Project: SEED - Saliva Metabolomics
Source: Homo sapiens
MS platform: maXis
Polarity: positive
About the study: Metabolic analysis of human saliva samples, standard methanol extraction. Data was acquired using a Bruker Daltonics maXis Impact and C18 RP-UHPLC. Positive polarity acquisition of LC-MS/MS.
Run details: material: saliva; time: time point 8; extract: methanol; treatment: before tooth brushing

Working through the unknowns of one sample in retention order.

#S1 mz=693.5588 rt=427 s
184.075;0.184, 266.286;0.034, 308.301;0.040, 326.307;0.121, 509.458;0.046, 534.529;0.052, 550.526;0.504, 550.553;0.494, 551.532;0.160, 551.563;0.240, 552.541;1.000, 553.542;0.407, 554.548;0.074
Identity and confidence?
Likely inorganic or metal-containing ion.

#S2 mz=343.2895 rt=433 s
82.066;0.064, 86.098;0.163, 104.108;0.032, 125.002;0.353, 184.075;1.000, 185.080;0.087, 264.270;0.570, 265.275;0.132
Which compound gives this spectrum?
Small ions: 86.098 C5H12N+, 82.066 C5H8N+.

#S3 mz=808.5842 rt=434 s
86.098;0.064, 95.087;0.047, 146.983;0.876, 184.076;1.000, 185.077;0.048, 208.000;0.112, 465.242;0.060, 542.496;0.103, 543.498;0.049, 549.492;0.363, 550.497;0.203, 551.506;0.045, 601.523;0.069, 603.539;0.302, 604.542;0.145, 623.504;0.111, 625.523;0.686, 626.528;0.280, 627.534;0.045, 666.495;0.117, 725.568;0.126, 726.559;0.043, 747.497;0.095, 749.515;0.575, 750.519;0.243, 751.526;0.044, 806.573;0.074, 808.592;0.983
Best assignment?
Tentative composition C44H84NNaO8P+. Class: Glycerophospholipids. This ion alone may not settle the call.
Fragment ions: 86.098: C5H12N+; 146.983: C2H5NaO4P+; 184.076: C12H10NO+; 465.242: C23H39NaO6P+; 549.492: C35H65O4+; 749.515: C41H75NaO8P+ (C3H9N lost); 751.526: C41H77NaO8P+ (C3H7N lost); 808.592: C44H84NNaO8P+ precursor

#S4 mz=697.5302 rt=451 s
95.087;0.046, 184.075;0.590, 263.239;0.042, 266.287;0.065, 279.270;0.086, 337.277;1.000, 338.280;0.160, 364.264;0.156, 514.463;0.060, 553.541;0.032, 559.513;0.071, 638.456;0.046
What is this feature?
Tentatively the lipid SM 34:4;O2 (C39H73N2O6P, [M+H]+).
Fragment ions: 95.087: C7H11+; 263.239: C18H31O+; 266.287: C18H36N+; 279.270: C19H35O+; 514.463: C34H60NO2+; 638.456: C36H65NO6P+ (C3H9N lost)

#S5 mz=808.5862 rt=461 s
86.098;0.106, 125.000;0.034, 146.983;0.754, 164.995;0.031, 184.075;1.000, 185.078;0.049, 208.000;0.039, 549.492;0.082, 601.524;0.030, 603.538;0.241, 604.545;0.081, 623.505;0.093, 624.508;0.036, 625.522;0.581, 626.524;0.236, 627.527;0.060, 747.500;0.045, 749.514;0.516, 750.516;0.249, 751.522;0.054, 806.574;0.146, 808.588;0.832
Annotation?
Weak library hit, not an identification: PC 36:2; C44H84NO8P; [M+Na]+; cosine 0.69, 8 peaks. Mass differences fit C3H9N to 749.514.

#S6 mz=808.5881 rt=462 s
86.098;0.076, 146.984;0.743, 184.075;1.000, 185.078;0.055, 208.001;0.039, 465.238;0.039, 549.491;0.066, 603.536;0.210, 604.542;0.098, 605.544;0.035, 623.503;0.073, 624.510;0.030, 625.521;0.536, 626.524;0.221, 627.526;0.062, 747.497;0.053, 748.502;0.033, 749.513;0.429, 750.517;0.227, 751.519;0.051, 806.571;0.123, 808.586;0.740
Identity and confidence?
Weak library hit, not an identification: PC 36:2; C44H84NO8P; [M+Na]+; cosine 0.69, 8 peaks. Mass differences fit C3H9N to 749.513.

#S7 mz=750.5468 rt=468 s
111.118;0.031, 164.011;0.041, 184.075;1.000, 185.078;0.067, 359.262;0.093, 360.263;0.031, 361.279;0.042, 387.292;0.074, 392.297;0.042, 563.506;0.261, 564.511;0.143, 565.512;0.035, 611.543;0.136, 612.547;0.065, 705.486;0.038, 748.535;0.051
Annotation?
Tentative composition C43H77NO7P+.
Fragment ions: 164.011: C4H7NO4P+; 184.075: C5H15NO4P+; 359.262: C23H35O3+; 387.292: C25H39O3+; 563.506: C36H67O4+; 564.511: C32H71NO4P+; 611.543: C41H71O3+

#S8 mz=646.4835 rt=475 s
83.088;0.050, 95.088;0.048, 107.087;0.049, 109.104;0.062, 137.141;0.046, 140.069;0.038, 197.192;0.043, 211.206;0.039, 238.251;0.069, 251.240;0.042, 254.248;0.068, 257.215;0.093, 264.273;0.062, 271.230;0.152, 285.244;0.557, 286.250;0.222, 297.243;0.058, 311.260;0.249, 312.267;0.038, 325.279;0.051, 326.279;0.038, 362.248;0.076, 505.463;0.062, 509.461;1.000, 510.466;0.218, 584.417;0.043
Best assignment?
Tentatively the lipid PE O-30:2 (C35H68NO7P, [M+H]+).
Fragment ions: 197.192: C13H25O+; 251.240: C17H31O+; 254.248: C16H32NO+; 271.230: C19H29N+•; 285.244: C17H33O3+; 297.243: C18H33O3+; 311.260: C19H35O3+; 362.248: C18H37NO4P+; 505.463: C33H61O3+; 509.461: C32H61O4+

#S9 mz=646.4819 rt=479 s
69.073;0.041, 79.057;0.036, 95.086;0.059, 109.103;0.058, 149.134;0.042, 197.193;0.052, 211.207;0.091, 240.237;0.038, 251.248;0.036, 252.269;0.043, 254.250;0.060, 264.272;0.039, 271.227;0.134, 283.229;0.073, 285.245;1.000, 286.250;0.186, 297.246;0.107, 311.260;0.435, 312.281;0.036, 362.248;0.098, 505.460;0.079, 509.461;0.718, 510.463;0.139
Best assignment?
Tentative composition C35H69NO7P+. Class: Glycerophospholipids.
Fragment ions: 95.086: C7H11+; 109.103: C8H13+; 149.134: C11H17+; 211.207: C14H27O+; 252.269: C17H34N+; 254.250: C16H32NO+; 271.227: C16H31O3+; 283.229: C17H31O3+; 285.245: C17H33O3+; 311.260: C19H35O3+; 362.248: C18H37NO4P+; 505.460: C33H61O3+; 509.461: C32H61O4+

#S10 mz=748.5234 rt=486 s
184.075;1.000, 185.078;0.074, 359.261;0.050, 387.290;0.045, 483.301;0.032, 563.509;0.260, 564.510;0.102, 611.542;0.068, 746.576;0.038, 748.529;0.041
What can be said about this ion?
Tentative composition C41H76NNaO7P+. This ion alone may not settle the call.
Fragment ions: 359.261: C23H35O3+; 611.542: C39H72NaO3+; 748.529: C41H76NNaO7P+ precursor

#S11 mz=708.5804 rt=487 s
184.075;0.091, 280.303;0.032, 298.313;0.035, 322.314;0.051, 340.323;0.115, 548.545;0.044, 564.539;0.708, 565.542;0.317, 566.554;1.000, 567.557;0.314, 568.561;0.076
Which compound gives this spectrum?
Ion formula C38H80N2O7P+; adduct and structure open. What was isolated is the M+1 isotope of that ion.

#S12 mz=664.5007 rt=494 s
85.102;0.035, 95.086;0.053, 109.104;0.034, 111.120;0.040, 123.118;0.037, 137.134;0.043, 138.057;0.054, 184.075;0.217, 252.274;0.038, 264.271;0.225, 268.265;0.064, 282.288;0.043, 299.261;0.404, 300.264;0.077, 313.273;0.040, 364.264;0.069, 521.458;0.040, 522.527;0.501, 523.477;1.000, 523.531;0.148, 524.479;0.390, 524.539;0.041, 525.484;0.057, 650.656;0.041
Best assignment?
Formula candidates: C35H70NO10+ (81% of fragment height). Small ions: 95.086 C7H11+.

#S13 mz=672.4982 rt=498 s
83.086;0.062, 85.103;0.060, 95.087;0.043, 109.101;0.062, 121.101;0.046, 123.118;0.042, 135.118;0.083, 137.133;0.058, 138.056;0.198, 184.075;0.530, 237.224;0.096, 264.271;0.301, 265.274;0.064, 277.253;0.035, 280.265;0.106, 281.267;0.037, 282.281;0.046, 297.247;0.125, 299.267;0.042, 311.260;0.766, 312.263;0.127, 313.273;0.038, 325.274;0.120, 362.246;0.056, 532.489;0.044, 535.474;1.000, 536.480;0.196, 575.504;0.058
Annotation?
Tentative composition C37H71NO7P+. Class: Glycerophospholipids.
Fragment ions: 83.086: C6H11+; 85.103: C6H13+; 109.101: C8H13+; 121.101: C9H13+; 123.118: C9H15+; 135.118: C10H15+; 137.133: C10H17+; 138.056: C7H8NO2+; 184.075: C5H15NO4P+; 264.271: C18H34N+; 280.265: C18H34NO+; 282.281: C18H36NO+; 297.247: C21H31N+•; 311.260: C19H35O3+; 325.274: C20H37O3+; 362.246: C18H37NO4P+; 532.489: C31H67NO3P+; 535.474: C34H63O4+; 575.504: C37H67O4+ (H4NO3P lost)

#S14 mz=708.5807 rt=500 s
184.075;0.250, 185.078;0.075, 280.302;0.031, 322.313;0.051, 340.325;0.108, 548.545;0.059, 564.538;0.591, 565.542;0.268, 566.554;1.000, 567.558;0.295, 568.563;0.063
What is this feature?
Tentative composition C42H78NO7+.
Fragment ions: 184.075: C9H12O4+•; 322.313: C21H40NO+; 340.325: C21H42NO2+; 548.545: C36H70NO2+; 564.538: C36H70NO3+; 566.554: C36H72NO3+

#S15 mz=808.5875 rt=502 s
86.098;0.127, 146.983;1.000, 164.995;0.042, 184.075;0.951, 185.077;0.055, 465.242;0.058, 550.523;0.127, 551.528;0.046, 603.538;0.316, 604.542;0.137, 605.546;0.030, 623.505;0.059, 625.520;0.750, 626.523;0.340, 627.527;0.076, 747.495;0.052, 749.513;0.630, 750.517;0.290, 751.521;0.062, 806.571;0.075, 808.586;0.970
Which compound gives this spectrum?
Tentative composition C46H83NO8P+. This ion alone may not settle the call.
Fragment ions: 86.098: C5H12N+; 164.995: C4H6O5P+; 184.075: C5H15NO4P+; 465.242: C25H38O6P+; 550.523: C35H68NO3+; 603.538: C39H71O4+; 749.513: C43H74O8P+ (C3H9N lost); 808.586: C46H83NO8P+ precursor
